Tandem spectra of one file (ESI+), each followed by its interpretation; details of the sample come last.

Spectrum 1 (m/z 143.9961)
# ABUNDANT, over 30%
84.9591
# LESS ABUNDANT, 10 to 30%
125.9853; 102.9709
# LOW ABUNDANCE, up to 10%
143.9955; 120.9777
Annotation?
Likely inorganic or metal-containing ion. It comes off at 0.2 min.

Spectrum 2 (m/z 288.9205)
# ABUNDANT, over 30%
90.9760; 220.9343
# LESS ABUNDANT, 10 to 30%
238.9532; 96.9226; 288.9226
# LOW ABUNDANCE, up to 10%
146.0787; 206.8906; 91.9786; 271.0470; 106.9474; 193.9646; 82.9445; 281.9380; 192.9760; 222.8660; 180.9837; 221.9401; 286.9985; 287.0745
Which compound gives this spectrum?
Likely inorganic or metal-containing ion. This scan alone may not settle the call. It comes off at 0.2 min.

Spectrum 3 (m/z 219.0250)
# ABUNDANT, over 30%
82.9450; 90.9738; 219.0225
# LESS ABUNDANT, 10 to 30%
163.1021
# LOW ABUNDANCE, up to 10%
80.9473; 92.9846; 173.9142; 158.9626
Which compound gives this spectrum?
Likely inorganic or metal-containing ion. This scan alone may not settle the call. It comes off at 0.2 min.

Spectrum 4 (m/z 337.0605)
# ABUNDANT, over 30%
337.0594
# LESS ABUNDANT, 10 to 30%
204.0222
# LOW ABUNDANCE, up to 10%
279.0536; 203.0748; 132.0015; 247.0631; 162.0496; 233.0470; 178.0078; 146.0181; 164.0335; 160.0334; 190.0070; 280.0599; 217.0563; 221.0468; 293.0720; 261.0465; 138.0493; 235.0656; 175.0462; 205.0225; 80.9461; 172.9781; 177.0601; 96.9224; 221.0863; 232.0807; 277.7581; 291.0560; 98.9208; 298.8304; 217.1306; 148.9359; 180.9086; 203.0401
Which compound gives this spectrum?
Precursor loses CO2 to 293.0720. Ranked ion formulas (unconfirmed): C13H13N4O5S+ 0.25. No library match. It comes off at 0.2 min.

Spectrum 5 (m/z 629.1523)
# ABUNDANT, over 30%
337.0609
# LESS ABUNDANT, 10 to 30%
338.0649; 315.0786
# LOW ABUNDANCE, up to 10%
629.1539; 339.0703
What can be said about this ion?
Ranked ion formulas (unconfirmed): C30H29O15+ 0.28. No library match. It comes off at 0.3 min.

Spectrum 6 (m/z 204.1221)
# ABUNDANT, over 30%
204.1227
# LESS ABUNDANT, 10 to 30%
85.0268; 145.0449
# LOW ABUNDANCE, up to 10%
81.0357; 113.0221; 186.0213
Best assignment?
Tentatively Acetylcarnitine, CC(=O)OC(CC(=O)O)C[N+](C)(C)C (C9H18NO4, [M]+). It comes off at 0.3 min.

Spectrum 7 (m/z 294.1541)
# ABUNDANT, over 30%
160.0600 [C6H10NO4+]; 132.0649 [C5H10NO3+]
# LOW ABUNDANCE, up to 10%
161.0624; 276.1450 [C12H22NO6+ (loss of H2O)]; 247.0940; 114.0539
Best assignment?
Likely formula C12H23NO7 ([M+H]+, ion C12H24NO7+). Likely class: Carboxylic acids and derivatives. It comes off at 0.4 min.

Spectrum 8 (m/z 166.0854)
# ABUNDANT, over 30%
120.0801 [C8H10N+ (loss of CH2O2)]; 166.0854 [C9H12NO2+ (precursor)]
# LESS ABUNDANT, 10 to 30%
121.0827
# LOW ABUNDANCE, up to 10%
149.0606 [C9H9O2+ (loss of NH3)]
Annotation?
The ion is C9H12NO2+. It comes off at 0.6 min.
Possible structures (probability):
- Cinnamic acid, O=C(O)C=Cc1ccccc1 as [M+NH4]+: 0.30
- Phenylalanine, NC(Cc1ccccc1)C(=O)O as [M+H]+: 0.08
- not listed: 0.62

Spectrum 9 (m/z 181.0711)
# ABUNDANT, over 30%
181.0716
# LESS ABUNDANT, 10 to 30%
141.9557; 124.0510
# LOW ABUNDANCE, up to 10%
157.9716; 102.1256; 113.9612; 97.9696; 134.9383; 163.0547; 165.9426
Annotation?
The ion is C7H9N4O2+. This scan alone may not settle the call. It comes off at 1.6 min.

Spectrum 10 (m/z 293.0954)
# ABUNDANT, over 30%
160.0590 [C6H10NO4+]
# LESS ABUNDANT, 10 to 30%
128.9693; 132.0685
# LOW ABUNDANCE, up to 10%
257.1581; 133.9699; 189.9223; 226.0756; 288.8215; 275.9337; 136.9299; 156.0744
What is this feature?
Tentatively EDTA, O=C(O)CN(CCN(CC(=O)O)CC(=O)O)CC(=O)O (C10H16N2O8, [M+H]+). It comes off at 2.0 min.
Possible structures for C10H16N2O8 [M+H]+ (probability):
- EDTA, O=C(O)CN(CCN(CC(=O)O)CC(=O)O)CC(=O)O: 0.64
- not listed: 0.36

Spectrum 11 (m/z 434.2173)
# ABUNDANT, over 30%
434.2195 [C23H32NO7+ (precursor)]; 258.1825
# LESS ABUNDANT, 10 to 30%
259.1883
# LOW ABUNDANCE, up to 10%
177.0417; 310.0875; 206.9373; 236.9679; 369.0795; 397.0343; 261.0408 [C13H9O6+]; 426.9097; 432.1720; 342.9810; 199.1112 [C14H15O+]
What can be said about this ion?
[M+H]+ of C23H31NO7; a weak lead is dextrorphan O-glucuronide, CN1CCC23CCCCC2C1Cc1ccc(OC2OC(C(=O)O)C(O)C(O)C2O)cc13 or something close to it. It comes off at 2.2 min.
Possible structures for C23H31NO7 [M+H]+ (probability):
- dextrorphan O-glucuronide, CN1CCC23CCCCC2C1Cc1ccc(OC2OC(C(=O)O)C(O)C(O)C2O)cc13: 0.59
- not listed: 0.41

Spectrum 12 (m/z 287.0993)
# ABUNDANT, over 30%
287.0999 [C13H16N2NaO4+ (precursor)]
# LESS ABUNDANT, 10 to 30%
169.0609; 270.0739 [C13H13NNaO4+ (loss of NH3)]
# LOW ABUNDANCE, up to 10%
220.9207; 196.0594; 262.0604; 90.9790 [C3NaO2+]; 202.9121; 124.0368 [C4H7NNaO2+]; 151.0433; 235.0861; 123.0513 [C4H8N2NaO+]
Which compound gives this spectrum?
Likely Phenylacetylglutamine, NC(=O)CCC(NC(=O)Cc1ccccc1)C(=O)O (C13H16N2O4, [M+Na]+). Likely class: Carboxylic acids and derivatives. It comes off at 2.2 min.
Possible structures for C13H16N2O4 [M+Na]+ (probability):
- Phenylacetylglutamine, NC(=O)CCC(NC(=O)Cc1ccccc1)C(=O)O: 0.87
- not listed: 0.13

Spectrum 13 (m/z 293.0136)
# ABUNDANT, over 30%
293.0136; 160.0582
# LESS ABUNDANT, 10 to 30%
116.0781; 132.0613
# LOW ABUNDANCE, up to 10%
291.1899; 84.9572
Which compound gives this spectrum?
The ion is C9H10N4NaO2S2+. This ion alone may not settle the call. It comes off at 2.4 min.

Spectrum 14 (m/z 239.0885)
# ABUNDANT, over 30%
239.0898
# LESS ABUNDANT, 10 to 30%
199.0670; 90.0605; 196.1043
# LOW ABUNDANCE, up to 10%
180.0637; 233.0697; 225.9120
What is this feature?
Ion formula probably C12H15O5+. This scan alone may not settle the call. It comes off at 2.7 min.

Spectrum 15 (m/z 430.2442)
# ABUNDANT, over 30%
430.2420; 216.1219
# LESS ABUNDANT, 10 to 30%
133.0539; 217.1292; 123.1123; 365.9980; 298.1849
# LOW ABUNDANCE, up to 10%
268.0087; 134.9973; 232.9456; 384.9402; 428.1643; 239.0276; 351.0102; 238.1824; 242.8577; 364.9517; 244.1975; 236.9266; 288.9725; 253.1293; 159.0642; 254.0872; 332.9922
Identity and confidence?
The ion is C21H36NO8+. This scan alone may not settle the call. It comes off at 2.7 min.

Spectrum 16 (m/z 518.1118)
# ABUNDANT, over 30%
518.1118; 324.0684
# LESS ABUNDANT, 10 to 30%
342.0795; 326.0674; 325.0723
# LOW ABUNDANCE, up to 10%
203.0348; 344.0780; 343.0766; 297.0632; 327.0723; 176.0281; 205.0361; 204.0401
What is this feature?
[M+H]+ of C24H21ClFN3O7; a weak lead is 1-hydroxymidazolam beta-glucuronide, O=C(O)C1OC(OCc2ncc3n2-c2ccc(Cl)cc2C(c2ccccc2F)=NC3)C(O)C(O)C1O or something close to it. Likely class: Benzodiazepines. It comes off at 2.8 min.
Possible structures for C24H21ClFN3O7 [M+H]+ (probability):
- 1-hydroxymidazolam beta-glucuronide, O=C(O)C1OC(OCc2ncc3n2-c2ccc(Cl)cc2C(c2ccccc2F)=NC3)C(O)C(O)C1O: 0.65
- 4-hydroxymidazolam beta-glucuronide, Cc1ncc2n1-c1ccc(Cl)cc1C(c1ccccc1F)=NC2OC1OC(C(=O)O)C(O)C(O)C1O: 0.05
- not listed: 0.30

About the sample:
Organism: Homo sapiens
Acquired on: maXis
Preparation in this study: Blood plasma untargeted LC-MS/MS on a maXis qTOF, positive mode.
Material: blood plasma
Treatment: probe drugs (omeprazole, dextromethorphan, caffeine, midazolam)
Clinical group: before antibiotics
Method: LC-MS/MS positive mode maXis
Time: 030 min after dosing
Study: INN - Drug Metabolism Blood
Keywords: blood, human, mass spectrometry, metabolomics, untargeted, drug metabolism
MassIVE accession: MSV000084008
